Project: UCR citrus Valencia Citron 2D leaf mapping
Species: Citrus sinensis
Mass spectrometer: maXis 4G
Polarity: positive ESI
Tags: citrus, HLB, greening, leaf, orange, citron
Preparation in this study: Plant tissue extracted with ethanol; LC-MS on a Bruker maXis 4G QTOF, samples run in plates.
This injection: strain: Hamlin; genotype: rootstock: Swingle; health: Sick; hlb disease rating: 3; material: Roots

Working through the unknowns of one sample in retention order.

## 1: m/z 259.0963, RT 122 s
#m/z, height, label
125.059, 181, C7H9O2+
141.072, 168, 
146.037, 195, 
174.034, 223, 
175.078, 230, 
175.959, 188, 
191.050, 161, 
199.073, 168, 
201.058, 467, 
203.035, 460, C11H7O4+
205.049, 600, C11H9O4+
215.031, 174, 
215.071, 258, C13H11O3+
217.049, 349, C12H9O4+
227.071, 907, C14H11O3+
228.071, 307, 
229.051, 2868, C13H9O4+
230.062, 168, 
241.073, 181, 
242.118, 202, 
243.065, 293, C14H11O4+
259.097, 9999, precursor
Interpretation: [M+H]+ of C15H14O4; a weak lead is Xanthoxyletin, COc1c2c(cc3oc(=O)ccc13)OC(C)(C)C=C2 or something close to it. Likely class: Coumarins and derivatives.
Structure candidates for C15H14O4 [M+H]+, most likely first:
Xanthoxyletin, COc1c2c(cc3oc(=O)ccc13)OC(C)(C)C=C2: 0.10
4-methoxy-8,8-dimethylpyrano[2,3-f]chromen-2-one, COc1cc(=O)oc2c3c(ccc12)OC(C)(C)C=C3: 0.10
Alloxanthoxyletin, COc1cc2oc(=O)ccc2c2c1C=CC(C)(C)O2: 0.10
5-Methoxyseselin, COc1cc2c(c3oc(=O)ccc13)C=CC(C)(C)O2: 0.08
not listed: 0.62

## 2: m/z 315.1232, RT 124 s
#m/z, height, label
97.028, 1535, C5H5O2+
136.083, 456, 
149.058, 9999, C9H9O2+
150.061, 3029, 
177.003, 1162, 
202.889, 498, 
221.009, 913, 
230.008, 747, 
230.026, 788, 
230.087, 954, 
237.024, 1037, 
244.278, 581, 
259.084, 1577, 
261.027, 705, 
279.187, 830, 
280.957, 1826, 
290.916, 747, 
313.018, 705, 
313.148, 1120, 
Interpretation: Tentatively Diethylene glycol dibenzoate, O=C(OCCOCCOC(=O)c1ccccc1)c1ccccc1 (C18H18O5, [M+H]+). A better scan would help confirm this.
Structure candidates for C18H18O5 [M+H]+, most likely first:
Diethylene glycol dibenzoate, O=C(OCCOCCOC(=O)c1ccccc1)c1ccccc1: 0.69
not listed: 0.31

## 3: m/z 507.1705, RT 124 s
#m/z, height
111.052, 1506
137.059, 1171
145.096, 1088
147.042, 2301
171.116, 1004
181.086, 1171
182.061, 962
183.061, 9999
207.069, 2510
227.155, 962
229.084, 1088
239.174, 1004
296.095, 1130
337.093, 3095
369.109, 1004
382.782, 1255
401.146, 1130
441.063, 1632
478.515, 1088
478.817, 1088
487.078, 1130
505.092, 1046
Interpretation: Composition C21H31O14+; not identified further. A better scan would help confirm this. Much of the strong signal is not assigned to this ion.

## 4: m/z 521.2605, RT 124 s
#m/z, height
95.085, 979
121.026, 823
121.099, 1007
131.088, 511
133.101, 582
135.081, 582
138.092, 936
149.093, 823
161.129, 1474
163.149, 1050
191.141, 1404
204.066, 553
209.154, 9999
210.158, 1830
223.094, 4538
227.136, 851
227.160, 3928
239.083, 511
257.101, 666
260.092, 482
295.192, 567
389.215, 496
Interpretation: Composition C24H41O12+; not identified further. A better scan would help confirm this. Much of the strong signal is not assigned to this ion.

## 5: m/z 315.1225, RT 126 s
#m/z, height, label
98.012, 1075, 
149.060, 9999, C9H9O2+
150.044, 681, 
158.098, 430, 
183.002, 645, 
186.960, 645, 
187.109, 788, 
194.100, 932, 
213.069, 573, C17H9+
236.078, 609, 
252.961, 609, 
261.037, 681, 
263.143, 1003, 
267.048, 968, 
270.123, 573, 
273.076, 1326, C15H13O5+
279.088, 825, 
279.935, 466, 
288.981, 573, 
289.939, 716, 
295.033, 609, 
302.005, 1075, 
Interpretation: Tentative composition C18H19O5+. A better scan would help confirm this.

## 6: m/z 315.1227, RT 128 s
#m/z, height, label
149.033, 1082, 
149.060, 9999, C9H9O2+
150.065, 519, 
166.127, 995, 
176.938, 1039, 
189.062, 1341, 
189.163, 995, 
191.037, 823, 
201.008, 606, 
203.070, 1341, C12H11O3+
236.946, 606, 
247.131, 1169, 
257.083, 2077, 
266.886, 1169, 
270.921, 693, 
272.079, 952, 
279.993, 1125, 
286.058, 1645, 
287.183, 779, 
295.196, 736, 
310.896, 866, 
Interpretation: C18H19O5+; most likely C18H18O5 as [M+H]+. No structure assigned.

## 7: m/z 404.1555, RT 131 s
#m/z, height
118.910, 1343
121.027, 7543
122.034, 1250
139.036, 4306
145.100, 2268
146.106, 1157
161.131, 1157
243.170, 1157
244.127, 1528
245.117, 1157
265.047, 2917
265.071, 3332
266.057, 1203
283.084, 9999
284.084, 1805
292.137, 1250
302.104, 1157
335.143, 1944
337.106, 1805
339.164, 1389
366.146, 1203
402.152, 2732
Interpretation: Tentative composition C17H26NO10+. A better scan would help confirm this. Much of the strong signal is not assigned to this ion.

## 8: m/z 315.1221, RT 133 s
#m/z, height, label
91.051, 520, 
105.032, 965, 
127.022, 1089, 
134.062, 470, 
145.102, 668, C11H13+
149.060, 9999, C9H9O2+
150.061, 1114, 
161.062, 743, 
163.071, 446, 
183.118, 470, 
187.045, 446, 
192.096, 693, 
192.917, 668, 
205.054, 668, 
216.078, 891, 
231.091, 569, 
252.076, 668, 
266.917, 594, 
267.027, 520, 
270.107, 520, 
271.055, 569, 
302.072, 866, 
Interpretation: C18H19O5+; most likely C18H18O5 as [M+H]+. No structure assigned. A better scan would help confirm this.
Structure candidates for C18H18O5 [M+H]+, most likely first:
Diethylene glycol dibenzoate, O=C(OCCOCCOC(=O)c1ccccc1)c1ccccc1: 0.29
not listed: 0.71

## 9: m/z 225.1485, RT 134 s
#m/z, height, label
81.069, 984, C6H9+
95.088, 2156, 
119.088, 815, 
121.099, 594, 
123.079, 1036, 
125.094, 492, 
133.103, 882, 
137.133, 1019, C10H17+
147.116, 1307, C11H15+
151.074, 781, C9H11O2+
161.131, 1205, C12H17+
179.111, 934, 
179.141, 2156, C12H19O+
189.126, 1376, C13H17O+
194.115, 577, 
200.985, 475, 
202.047, 509, 
206.016, 458, 
207.138, 9169, C13H19O2+
208.139, 2123, 
209.151, 815, 
225.149, 9999, precursor
Interpretation: Composition C13H21O3+; not identified further. A better scan would help confirm this.

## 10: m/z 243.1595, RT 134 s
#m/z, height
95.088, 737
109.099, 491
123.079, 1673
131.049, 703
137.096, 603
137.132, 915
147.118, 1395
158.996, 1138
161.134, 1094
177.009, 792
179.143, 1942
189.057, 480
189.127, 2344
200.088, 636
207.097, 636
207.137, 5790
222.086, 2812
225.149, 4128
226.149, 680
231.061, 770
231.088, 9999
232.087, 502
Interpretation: C13H23O4+; most likely C13H22O4 as [M+H]+. No structure assigned.

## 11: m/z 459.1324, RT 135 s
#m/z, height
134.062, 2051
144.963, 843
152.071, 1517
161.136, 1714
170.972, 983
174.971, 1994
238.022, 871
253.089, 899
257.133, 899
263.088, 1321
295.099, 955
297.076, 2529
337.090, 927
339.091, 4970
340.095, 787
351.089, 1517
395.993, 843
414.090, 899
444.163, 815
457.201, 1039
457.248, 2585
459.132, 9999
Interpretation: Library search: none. No confident formula. Mass differences fit C6H10O5 to 297.076.

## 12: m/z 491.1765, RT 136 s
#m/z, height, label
85.027, 661, C4H5O2+
129.051, 466, 
130.057, 271, 
137.062, 442, 
147.063, 366, 
161.133, 271, 
165.055, 1351, C9H9O3+
183.035, 301, 
183.066, 9999, C9H11O4+
184.069, 803, 
207.139, 413, C13H19O2+
299.121, 513, 
311.112, 596, C15H19O7+
317.137, 543, C18H21O5+
318.137, 330, 
329.121, 608, C15H21O8+
341.127, 460, 
345.117, 3598, C15H21O9+
346.125, 637, 
443.162, 2644, 
444.157, 377, 
461.168, 1251, C20H29O12+
Interpretation: [M+H]+ of C21H30O13; a weak lead is COc1cc(OC2OC(COC3OC(C)C(O)C(O)C3O)C(O)C(O)C2O)cc(O)c1C(C)=O or something close to it.
Structure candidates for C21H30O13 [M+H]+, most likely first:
COc1cc(O)c(C(C)=O)c(OC2OC(COC3OC(C)C(O)C(O)C3O)C(O)C(O)C2O)c1: 0.06
COc1cc(OC2OC(COC3OC(C)C(O)C(O)C3O)C(O)C(O)C2O)cc(O)c1C(C)=O: 0.05
not listed: 0.89

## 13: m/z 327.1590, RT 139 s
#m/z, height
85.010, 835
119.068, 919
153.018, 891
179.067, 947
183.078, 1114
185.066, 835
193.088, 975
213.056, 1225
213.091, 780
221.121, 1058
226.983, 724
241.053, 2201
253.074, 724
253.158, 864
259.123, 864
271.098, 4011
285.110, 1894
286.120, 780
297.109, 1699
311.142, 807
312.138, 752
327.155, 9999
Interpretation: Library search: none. No confident formula. Mass differences fit C3H6 to 285.110, C4H8 to 271.098, C2H2O3 to 253.158.

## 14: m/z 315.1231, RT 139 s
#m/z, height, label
82.072, 490, 
85.028, 872, C4H5O2+
98.970, 572, 
145.052, 845, 
146.061, 1008, 
149.059, 9999, C9H9O2+
150.064, 1008, 
151.040, 2915, C8H7O3+
152.049, 1254, 
187.077, 572, C12H11O2+
200.021, 735, 
217.077, 545, 
231.101, 735, C14H15O3+
235.101, 463, 
248.869, 681, 
255.149, 490, 
256.216, 763, 
265.118, 572, 
269.027, 545, 
275.010, 545, 
295.101, 627, 
299.068, 845, 
Interpretation: Tentative composition C18H19O5+.

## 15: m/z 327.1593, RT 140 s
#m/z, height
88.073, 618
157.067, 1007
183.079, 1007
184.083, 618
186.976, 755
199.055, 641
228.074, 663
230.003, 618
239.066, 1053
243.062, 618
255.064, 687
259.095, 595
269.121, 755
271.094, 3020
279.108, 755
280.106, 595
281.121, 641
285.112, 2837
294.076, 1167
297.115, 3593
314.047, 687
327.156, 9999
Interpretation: Tentative composition C20H23O4+.

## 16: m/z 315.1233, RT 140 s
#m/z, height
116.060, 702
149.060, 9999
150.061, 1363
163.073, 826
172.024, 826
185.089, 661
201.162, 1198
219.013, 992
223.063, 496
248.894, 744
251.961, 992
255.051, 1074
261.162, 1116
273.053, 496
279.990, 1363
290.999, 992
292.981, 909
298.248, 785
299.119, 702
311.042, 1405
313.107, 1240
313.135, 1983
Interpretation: Tentative composition C18H19O5+. A better scan would help confirm this.

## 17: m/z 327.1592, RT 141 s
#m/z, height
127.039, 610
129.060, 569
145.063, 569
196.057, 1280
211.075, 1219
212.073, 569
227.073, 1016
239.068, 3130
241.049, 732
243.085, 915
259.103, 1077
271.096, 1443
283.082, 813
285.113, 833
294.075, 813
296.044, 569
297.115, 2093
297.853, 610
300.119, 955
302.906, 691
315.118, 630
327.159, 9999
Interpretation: Tentative composition C20H23O4+.

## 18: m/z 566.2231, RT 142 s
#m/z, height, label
105.033, 1597, C7H5O+
163.062, 124, 
224.107, 9999, C15H14NO+
225.112, 1474, 
242.117, 8324, C15H16NO2+
243.120, 1595, 
337.104, 166, 
404.170, 409, C21H26NO7+
405.170, 107, 
Interpretation: C27H36NO12+; most likely C27H35NO12 as [M+H]+. No structure assigned.

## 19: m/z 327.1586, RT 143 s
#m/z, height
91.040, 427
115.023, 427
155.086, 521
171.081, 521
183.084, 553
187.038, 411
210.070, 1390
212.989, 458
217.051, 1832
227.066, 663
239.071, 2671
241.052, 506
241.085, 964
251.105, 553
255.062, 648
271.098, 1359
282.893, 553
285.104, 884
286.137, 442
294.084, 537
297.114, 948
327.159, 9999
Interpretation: Composition C20H23O4+; not identified further.

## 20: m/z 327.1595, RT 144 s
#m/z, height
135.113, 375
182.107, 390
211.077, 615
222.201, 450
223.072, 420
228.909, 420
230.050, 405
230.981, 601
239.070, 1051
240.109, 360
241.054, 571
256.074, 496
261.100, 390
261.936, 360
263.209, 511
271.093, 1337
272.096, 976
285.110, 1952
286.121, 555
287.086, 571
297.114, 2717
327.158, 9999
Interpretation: C20H23O4+; most likely C20H22O4 as [M+H]+. No structure assigned.

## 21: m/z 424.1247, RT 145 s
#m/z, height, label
87.044, 424, C4H7O2+
161.113, 530, 
175.041, 530, 
176.071, 9999, C10H10NO2+
177.074, 936, 
191.035, 2951, C10H7O4+
192.060, 495, 
203.067, 583, 
220.938, 495, 
241.083, 512, 
245.080, 3286, C14H13O4+
261.053, 477, C17H9O3+
263.085, 548, 
263.113, 512, 
279.032, 424, 
283.076, 512, 
302.079, 530, 
315.083, 548, 
349.203, 530, 
385.129, 477, 
406.376, 654, 
424.130, 3444, 
Interpretation: C19H22NO10+; most likely C19H21NO10 as [M+H]+. No structure assigned. A better scan would help confirm this.
Structure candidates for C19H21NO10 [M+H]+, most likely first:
Cn1c(=O)cc(OC2OC(COC(=O)CC(=O)O)C(O)C(O)C2O)c2ccccc21 (in silico): 0.10
not listed: 0.90

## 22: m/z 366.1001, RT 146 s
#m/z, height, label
144.056, 563, 
172.087, 540, 
175.040, 1127, C10H7O3+
199.097, 469, C10H15O4+
203.073, 9999, C9H15O3S+
204.075, 1338, 
205.119, 446, 
207.066, 446, C11H11O4+
215.961, 727, 
227.081, 657, 
229.122, 423, C15H17O2+
233.981, 493, 
241.087, 446, C15H13O3+
245.079, 469, C14H13O4+
292.027, 423, C13H10NO5S+
294.105, 423, 
299.107, 633, 
316.765, 680, 
323.935, 587, 
339.938, 493, 
342.218, 469, 
366.099, 4155, precursor
Interpretation: Composition C17H20NO6S+; not identified further. A better scan would help confirm this.
